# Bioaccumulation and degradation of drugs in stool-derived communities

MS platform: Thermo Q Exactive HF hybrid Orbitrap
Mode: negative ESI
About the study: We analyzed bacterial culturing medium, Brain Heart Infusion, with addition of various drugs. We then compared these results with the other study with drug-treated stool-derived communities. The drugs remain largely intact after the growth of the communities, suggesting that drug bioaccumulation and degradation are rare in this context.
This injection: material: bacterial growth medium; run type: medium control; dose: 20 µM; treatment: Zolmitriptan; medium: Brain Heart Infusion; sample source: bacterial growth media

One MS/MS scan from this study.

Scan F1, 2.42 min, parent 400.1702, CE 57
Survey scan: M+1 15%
- 58.986 = 185
- 66.251 = 247
- 68.995 = 866 CF3-
- 82.769 = 186
- 112.985 = 999 C2F3O2-
- 127.315 = 208
- 207.426 = 215
Call: C15H25F3N3O6-; most likely C13H25N3O4 as [M+CF3COO]-. No structure assigned. Likely class: Polypeptides. This ion alone may not settle the call. (p = 0.93)
